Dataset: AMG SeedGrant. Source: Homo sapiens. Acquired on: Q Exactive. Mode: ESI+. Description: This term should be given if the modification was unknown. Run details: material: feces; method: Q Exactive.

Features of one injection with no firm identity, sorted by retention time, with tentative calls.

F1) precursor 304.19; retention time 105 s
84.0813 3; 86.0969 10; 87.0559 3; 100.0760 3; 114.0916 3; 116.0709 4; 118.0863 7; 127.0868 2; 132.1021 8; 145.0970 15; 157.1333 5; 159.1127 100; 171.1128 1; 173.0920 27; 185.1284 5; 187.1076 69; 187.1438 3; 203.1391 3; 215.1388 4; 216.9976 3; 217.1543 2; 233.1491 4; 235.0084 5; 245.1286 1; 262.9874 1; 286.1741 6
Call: By mass alone: 132.1021 C6H14NO2+, 118.0863 C5H12NO2+, 86.0969 C5H12N+. No formula scored well. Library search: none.

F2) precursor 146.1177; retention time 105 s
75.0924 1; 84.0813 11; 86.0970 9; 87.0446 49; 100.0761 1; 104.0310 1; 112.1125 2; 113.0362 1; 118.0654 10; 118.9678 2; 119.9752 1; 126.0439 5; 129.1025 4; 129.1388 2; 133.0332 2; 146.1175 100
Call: By mass alone: 87.0446 C4H7O2+, 86.0970 C5H12N+, 84.0813 C5H10N+. Commonly read as 86.0970 (leucine or isoleucine immonium), 84.0813 (lysine or pipecolate immonium), though other structures fit. No formula scored well. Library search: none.

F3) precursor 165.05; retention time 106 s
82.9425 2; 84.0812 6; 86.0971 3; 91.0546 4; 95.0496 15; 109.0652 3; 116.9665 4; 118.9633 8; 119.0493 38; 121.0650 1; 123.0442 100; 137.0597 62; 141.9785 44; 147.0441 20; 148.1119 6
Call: No formula scored well. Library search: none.

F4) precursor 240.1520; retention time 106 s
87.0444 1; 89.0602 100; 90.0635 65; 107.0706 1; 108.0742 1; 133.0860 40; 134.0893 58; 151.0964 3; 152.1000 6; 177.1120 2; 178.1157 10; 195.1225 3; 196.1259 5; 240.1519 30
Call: Likely pentaethylene glycol, OCCOCCOCCOCCOCCO (C10H22O6, [M+H]+). The selected precursor is its M+1 isotope peak. (p = 0.83)

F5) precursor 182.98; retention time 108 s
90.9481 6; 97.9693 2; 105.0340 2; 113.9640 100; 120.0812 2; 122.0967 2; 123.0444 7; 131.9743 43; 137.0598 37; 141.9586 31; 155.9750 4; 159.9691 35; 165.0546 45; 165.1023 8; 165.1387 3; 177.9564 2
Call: Likely inorganic or metal-containing ion. A better scan would help confirm this. (p = 0.78)

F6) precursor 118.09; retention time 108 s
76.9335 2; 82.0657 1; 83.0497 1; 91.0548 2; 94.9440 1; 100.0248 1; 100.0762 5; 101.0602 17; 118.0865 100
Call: No formula scored well. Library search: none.

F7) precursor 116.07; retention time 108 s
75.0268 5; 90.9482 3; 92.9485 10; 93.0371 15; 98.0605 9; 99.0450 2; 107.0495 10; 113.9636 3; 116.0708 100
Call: By mass alone: 99.0450 C5H7O2+, 98.0605 C5H8NO+. No formula scored well. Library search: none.

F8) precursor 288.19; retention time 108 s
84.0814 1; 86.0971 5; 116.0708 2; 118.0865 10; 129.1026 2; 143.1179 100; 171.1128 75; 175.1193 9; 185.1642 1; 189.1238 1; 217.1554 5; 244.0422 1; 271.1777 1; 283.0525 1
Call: By mass alone: 118.0865 C5H12NO2+, 86.0971 C5H12N+. No formula scored well. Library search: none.

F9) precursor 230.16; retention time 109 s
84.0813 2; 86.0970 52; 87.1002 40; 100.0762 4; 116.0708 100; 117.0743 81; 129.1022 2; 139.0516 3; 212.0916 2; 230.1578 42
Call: No formula scored well. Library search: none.

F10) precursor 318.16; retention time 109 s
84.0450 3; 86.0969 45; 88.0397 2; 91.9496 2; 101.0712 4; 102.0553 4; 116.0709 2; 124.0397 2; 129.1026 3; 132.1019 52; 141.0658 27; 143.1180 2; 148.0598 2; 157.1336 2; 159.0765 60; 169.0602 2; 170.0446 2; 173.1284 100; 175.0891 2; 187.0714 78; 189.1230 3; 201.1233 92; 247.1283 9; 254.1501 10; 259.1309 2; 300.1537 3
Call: By mass alone: 159.0765 C6H11N2O3+, 141.0658 C6H9N2O2+, 86.0969 C5H12N+. Commonly read as 86.0969 (leucine or isoleucine immonium), though other structures fit. No formula scored well. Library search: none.

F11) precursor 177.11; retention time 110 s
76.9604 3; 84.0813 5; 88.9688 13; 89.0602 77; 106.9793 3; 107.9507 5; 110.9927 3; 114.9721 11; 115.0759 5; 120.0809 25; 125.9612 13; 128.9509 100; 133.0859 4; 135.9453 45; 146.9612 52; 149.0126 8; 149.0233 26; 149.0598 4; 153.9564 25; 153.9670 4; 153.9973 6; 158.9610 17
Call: The ion at 89.0602 would be the monomer if this is a proton-bound dimer. By mass alone: 84.0813 C5H10N+. No formula scored well. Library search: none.

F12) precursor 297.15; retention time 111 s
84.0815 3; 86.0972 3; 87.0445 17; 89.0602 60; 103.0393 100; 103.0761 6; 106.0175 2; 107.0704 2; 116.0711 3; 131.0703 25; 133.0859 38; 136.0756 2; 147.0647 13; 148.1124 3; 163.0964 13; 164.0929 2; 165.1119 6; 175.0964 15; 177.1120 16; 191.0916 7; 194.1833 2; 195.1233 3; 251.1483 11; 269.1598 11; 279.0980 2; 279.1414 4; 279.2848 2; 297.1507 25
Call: Reads as magnesium adduct ion (MgC10H24N3O4Na+). (p = 0.57)

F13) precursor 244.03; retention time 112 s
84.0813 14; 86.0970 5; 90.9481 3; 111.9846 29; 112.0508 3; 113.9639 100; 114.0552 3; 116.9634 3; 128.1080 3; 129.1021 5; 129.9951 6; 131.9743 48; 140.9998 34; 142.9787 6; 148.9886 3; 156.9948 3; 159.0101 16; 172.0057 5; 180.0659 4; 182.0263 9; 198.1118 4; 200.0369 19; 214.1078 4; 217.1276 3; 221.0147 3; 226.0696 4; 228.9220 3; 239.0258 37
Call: No formula scored well. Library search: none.

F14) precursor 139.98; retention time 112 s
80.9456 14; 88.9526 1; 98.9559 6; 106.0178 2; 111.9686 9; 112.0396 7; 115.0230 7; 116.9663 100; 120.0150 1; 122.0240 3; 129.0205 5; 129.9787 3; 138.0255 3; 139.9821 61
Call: Likely inorganic or metal-containing ion. (p = 0.80)

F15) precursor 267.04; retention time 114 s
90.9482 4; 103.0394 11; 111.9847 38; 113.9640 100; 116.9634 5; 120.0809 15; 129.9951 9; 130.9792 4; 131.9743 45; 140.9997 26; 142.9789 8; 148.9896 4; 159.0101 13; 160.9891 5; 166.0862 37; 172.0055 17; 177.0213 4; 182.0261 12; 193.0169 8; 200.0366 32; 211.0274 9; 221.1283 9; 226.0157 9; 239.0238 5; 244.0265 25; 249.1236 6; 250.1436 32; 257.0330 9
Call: Reads as iron adduct ion (FeC8H16N2O3Na+). (p = 0.88)

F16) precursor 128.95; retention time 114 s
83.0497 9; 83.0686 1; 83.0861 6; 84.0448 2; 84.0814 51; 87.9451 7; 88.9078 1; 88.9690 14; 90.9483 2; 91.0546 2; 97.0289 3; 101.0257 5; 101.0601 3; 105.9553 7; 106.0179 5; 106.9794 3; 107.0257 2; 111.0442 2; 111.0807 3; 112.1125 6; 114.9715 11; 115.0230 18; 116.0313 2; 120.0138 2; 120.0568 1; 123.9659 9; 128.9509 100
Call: Likely inorganic or metal-containing ion. A better scan would help confirm this. (p = 0.78)

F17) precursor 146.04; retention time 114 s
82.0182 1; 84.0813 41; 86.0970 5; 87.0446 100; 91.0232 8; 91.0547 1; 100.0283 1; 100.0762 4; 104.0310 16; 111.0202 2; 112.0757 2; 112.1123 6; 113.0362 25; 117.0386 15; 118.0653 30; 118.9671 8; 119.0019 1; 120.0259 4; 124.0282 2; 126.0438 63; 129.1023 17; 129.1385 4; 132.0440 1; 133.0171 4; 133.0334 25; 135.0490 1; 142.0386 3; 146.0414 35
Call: By mass alone: 87.0446 C4H7O2+. No formula scored well. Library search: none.

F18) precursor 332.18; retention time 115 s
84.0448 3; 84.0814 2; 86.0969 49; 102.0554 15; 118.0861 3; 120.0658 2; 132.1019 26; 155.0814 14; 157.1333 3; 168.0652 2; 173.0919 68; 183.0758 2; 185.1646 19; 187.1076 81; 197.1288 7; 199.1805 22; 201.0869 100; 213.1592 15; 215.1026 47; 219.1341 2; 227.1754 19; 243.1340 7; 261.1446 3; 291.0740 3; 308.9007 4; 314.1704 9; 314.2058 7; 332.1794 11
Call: By mass alone: 173.0919 C7H13N2O3+, 102.0554 C4H8NO2+, 86.0969 C5H12N+. Commonly read as 86.0969 (leucine or isoleucine immonium), though other structures fit. No formula scored well. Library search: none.

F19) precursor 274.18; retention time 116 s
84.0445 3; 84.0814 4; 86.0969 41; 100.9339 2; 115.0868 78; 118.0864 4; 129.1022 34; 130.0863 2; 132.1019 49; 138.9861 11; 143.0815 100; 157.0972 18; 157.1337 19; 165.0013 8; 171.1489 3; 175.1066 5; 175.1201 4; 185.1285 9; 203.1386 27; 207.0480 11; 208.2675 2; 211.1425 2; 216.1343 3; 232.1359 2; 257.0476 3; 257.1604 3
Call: By mass alone: 86.0969 C5H12N+. Commonly read as 86.0969 (leucine or isoleucine immonium), though other structures fit. No formula scored well. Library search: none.
